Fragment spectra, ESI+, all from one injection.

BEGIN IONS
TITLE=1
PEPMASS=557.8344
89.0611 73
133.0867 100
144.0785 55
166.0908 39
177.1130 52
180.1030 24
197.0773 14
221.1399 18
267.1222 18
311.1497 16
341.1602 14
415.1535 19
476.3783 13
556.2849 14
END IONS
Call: Fragments with one fitting formula: 133.0867 C6H13O3+. Possible markers: 133.0867 (polyethylene glycol unit). No confident formula. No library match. Eluted at 4.5 min.

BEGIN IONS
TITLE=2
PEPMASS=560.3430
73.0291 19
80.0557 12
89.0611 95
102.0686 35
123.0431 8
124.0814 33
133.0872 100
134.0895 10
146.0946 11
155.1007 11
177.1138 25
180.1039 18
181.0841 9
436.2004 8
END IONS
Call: Fragments with one fitting formula: 73.0291 C3H5O2+. No confident formula. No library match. Eluted at 4.6 min.

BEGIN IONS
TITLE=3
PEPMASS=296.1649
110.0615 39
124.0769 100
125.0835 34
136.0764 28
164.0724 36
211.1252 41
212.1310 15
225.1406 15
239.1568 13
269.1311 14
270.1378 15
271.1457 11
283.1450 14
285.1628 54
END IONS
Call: Fragments with one fitting formula: 136.0764 C8H10NO+. Possible markers: 136.0764 (tyrosine immonium). No confident formula. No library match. Eluted at 4.7 min.

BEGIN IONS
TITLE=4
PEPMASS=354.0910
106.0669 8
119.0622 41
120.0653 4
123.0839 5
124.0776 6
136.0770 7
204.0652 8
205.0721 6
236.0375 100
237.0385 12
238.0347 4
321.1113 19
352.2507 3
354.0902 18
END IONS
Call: Candidate ion formulas, none certain: C15H17FN3O4S+ (87% of fragment height). If right, neutral C15H16FN3O4S, [M+H]+. If C15H17FN3O4S+: assigned ions: 204.0652 C11H10NO3+, 136.0770 C5H11FNO2+, 124.0776 C4H11FNO2+, 119.0622 C4H8FN2O+, 106.0669 C4H9FNO+. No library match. Eluted at 4.7 min.

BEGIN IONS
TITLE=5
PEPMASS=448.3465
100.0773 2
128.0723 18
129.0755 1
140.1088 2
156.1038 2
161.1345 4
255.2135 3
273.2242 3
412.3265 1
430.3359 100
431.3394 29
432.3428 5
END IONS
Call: Neutral losses: H2O to 430.3359. Candidate ion formulas, none certain: C24H50NO4S+ (44% of fragment height). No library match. Eluted at 4.7 min.

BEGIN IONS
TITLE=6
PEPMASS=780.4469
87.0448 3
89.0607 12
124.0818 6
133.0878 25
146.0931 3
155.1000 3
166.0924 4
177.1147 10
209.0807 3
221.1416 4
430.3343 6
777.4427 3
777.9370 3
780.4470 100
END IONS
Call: Fragments with one fitting formula: 89.0607 C4H9O2+, 87.0448 C4H7O2+. Possible markers: 89.0607 (polyethylene glycol unit). No confident formula. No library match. Eluted at 4.8 min.

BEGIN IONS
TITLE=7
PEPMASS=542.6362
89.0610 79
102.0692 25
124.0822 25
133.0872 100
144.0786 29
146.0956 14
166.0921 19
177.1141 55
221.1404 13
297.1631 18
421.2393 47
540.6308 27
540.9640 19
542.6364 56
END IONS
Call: Fragments with one fitting formula: 146.0956 C10H12N+. No confident formula. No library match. Eluted at 4.9 min.

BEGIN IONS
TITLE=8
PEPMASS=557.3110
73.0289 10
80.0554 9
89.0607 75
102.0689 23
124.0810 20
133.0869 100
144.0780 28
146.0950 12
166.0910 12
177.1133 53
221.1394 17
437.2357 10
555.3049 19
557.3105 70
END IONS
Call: Fragments with one fitting formula: 133.0869 C6H13O3+, 89.0607 C4H9O2+, 73.0289 C3H5O2+. Possible markers: 133.0869 (polyethylene glycol unit), 89.0607 (polyethylene glycol unit). No confident formula. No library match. Eluted at 4.9 min.

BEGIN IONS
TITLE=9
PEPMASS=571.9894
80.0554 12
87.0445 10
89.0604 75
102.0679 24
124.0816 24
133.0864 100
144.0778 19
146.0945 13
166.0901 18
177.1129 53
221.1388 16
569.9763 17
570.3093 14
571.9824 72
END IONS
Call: Fragments with one fitting formula: 133.0864 C6H13O3+, 89.0604 C4H9O2+, 87.0445 C4H7O2+. Possible markers: 133.0864 (polyethylene glycol unit), 89.0604 (polyethylene glycol unit). No confident formula. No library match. Eluted at 4.9 min.

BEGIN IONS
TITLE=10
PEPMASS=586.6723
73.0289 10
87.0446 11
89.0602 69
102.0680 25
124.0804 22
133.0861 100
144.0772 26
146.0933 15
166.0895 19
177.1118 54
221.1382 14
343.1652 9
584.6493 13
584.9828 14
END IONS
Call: Fragments with one fitting formula: 89.0602 C4H9O2+, 87.0446 C4H7O2+, 73.0289 C3H5O2+. Possible markers: 89.0602 (polyethylene glycol unit). No confident formula. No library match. Eluted at 4.9 min.

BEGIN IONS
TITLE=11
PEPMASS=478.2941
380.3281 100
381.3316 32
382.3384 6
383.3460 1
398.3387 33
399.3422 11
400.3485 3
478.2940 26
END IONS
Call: Tentative composition C27H44NO4S+. Eluted at 5.0 min.

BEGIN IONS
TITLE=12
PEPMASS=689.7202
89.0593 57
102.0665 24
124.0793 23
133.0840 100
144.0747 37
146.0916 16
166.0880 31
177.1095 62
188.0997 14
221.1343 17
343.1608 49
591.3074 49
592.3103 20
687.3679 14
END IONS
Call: Fragments with one fitting formula: 146.0916 C5H12N3O2+, 89.0593 C4H9O2+. Possible markers: 89.0593 (polyethylene glycol unit). No confident formula. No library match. Eluted at 5.1 min.

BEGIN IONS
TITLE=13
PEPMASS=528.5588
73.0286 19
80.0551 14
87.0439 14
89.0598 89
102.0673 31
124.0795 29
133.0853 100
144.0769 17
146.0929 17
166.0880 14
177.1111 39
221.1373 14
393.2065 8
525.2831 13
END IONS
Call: Fragments with one fitting formula: 89.0598 C4H9O2+, 87.0439 C4H7O2+, 73.0286 C3H5O2+. Possible markers: 89.0598 (polyethylene glycol unit). No confident formula. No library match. Eluted at 5.1 min.

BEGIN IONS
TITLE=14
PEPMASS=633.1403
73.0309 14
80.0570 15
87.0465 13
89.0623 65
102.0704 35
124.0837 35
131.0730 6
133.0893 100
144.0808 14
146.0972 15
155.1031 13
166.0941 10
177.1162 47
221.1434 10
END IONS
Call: Fragments with one fitting formula: 146.0972 C10H12N+, 144.0808 C10H10N+. No confident formula. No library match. Eluted at 5.2 min.

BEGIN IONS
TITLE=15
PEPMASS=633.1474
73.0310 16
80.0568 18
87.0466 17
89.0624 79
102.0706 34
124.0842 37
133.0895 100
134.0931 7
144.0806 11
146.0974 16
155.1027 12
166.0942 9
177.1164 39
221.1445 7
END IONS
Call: Fragments with one fitting formula: 146.0974 C10H12N+, 144.0806 C10H10N+. No confident formula. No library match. Eluted at 5.3 min.

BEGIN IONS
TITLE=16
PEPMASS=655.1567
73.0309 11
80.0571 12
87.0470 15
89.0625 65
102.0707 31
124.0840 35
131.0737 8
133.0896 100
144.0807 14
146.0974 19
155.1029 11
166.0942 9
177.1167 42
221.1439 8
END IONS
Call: Fragments with one fitting formula: 146.0974 C10H12N+, 144.0807 C10H10N+. No confident formula. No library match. Eluted at 5.3 min.

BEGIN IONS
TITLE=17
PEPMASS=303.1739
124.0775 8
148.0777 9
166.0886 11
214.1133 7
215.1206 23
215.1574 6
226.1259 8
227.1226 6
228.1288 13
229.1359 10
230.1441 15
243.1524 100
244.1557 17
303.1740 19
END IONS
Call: Candidate ion formulas, none certain: C14H27N2O3S+ (78% of fragment height). If right, neutral C14H26N2O3S, [M+H]+. If C14H27N2O3S+: fragment formulas: 243.1524 C12H23N2OS+, 229.1359 C11H21N2OS+, 227.1226 C11H19N2OS+, 226.1259 C12H20NOS+, 215.1574 C11H23N2S+, 215.1206 C10H19N2OS+, 166.0886 C6H16NO2S+. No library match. Eluted at 5.3 min.

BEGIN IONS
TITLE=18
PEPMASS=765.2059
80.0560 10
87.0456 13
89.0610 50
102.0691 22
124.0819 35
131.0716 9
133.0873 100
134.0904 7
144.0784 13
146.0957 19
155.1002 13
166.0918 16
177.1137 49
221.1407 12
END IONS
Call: Fragments with one fitting formula: 146.0957 C10H12N+. No confident formula. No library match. Eluted at 5.4 min.

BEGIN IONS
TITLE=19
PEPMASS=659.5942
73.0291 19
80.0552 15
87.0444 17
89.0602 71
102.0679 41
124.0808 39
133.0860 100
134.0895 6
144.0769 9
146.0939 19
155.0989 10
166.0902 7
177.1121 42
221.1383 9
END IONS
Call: Fragments with one fitting formula: 89.0602 C4H9O2+, 87.0444 C4H7O2+, 73.0291 C3H5O2+. Possible markers: 89.0602 (polyethylene glycol unit). No confident formula. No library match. Eluted at 5.4 min.

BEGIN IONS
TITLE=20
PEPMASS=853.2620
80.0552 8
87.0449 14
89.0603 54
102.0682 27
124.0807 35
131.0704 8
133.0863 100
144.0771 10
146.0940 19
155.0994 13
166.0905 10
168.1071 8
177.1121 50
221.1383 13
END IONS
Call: Fragments with one fitting formula: 133.0863 C6H13O3+, 89.0603 C4H9O2+, 87.0449 C4H7O2+. Possible markers: 133.0863 (polyethylene glycol unit), 89.0603 (polyethylene glycol unit). No confident formula. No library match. Eluted at 5.4 min.

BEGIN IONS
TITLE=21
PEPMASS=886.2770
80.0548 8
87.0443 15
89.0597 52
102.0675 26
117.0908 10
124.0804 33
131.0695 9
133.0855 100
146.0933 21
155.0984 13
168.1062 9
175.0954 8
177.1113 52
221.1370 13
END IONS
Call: Fragments with one fitting formula: 89.0597 C4H9O2+, 87.0443 C4H7O2+. Possible markers: 89.0597 (polyethylene glycol unit). No confident formula. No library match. Eluted at 5.5 min.

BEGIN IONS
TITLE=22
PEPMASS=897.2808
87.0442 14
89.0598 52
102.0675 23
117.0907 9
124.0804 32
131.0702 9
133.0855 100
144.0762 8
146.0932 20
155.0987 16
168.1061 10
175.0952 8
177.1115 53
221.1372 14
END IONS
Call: Fragments with one fitting formula: 144.0762 C5H10N3O2+, 89.0598 C4H9O2+, 87.0442 C4H7O2+. Possible markers: 89.0598 (polyethylene glycol unit). No confident formula. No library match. Eluted at 5.5 min.

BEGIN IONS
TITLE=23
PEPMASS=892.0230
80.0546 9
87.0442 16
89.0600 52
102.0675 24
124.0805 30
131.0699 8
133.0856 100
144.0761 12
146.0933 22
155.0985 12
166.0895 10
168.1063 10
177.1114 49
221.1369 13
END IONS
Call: Fragments with one fitting formula: 144.0761 C5H10N3O2+, 89.0600 C4H9O2+, 87.0442 C4H7O2+. Possible markers: 89.0600 (polyethylene glycol unit). No confident formula. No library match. Eluted at 5.5 min.

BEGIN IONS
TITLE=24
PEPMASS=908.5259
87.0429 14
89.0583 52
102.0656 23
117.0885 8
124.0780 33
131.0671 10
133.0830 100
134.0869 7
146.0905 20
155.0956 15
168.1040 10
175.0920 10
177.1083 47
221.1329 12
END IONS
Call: Fragments with one fitting formula: 102.0656 C3H8N3O+. No confident formula. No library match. Eluted at 5.5 min.

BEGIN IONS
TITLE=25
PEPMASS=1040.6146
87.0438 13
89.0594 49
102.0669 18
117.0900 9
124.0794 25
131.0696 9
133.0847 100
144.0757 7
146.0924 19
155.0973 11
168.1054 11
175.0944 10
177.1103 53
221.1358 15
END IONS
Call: Fragments with one fitting formula: 89.0594 C4H9O2+, 87.0438 C4H7O2+. Possible markers: 89.0594 (polyethylene glycol unit). No confident formula. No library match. Eluted at 5.6 min.

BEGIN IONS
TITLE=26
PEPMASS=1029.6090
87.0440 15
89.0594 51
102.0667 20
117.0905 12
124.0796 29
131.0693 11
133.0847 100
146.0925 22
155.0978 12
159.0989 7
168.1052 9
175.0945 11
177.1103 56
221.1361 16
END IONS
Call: Fragments with one fitting formula: 89.0594 C4H9O2+, 87.0440 C4H7O2+. Possible markers: 89.0594 (polyethylene glycol unit). No confident formula. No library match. Eluted at 5.6 min.

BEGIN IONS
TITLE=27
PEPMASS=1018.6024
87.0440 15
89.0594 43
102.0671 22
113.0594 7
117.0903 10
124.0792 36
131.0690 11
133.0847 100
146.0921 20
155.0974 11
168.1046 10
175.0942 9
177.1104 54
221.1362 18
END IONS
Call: Fragments with one fitting formula: 146.0921 C5H12N3O2+, 89.0594 C4H9O2+, 87.0440 C4H7O2+. Possible markers: 89.0594 (polyethylene glycol unit). No confident formula. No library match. Eluted at 5.6 min.

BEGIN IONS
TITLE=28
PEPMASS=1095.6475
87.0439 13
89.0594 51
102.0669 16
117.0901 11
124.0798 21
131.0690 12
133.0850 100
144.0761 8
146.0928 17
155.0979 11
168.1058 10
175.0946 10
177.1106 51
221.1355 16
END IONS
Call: Fragments with one fitting formula: 144.0761 C5H10N3O2+, 89.0594 C4H9O2+, 87.0439 C4H7O2+. Possible markers: 89.0594 (polyethylene glycol unit). No confident formula. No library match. Eluted at 5.6 min.

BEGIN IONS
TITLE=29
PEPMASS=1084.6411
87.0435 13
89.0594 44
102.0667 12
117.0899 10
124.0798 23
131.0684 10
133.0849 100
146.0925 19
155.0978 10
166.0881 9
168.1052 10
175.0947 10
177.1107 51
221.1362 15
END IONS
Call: Fragments with one fitting formula: 89.0594 C4H9O2+, 87.0435 C4H7O2+. Possible markers: 89.0594 (polyethylene glycol unit). No confident formula. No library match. Eluted at 5.6 min.

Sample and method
Species named by the depositors: Homo sapiens
Mass spectrometer: maXis
Extract: ethanol
Method: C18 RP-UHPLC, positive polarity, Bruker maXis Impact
Study: CIAO C18-LC-MS/MS Positive Polarity
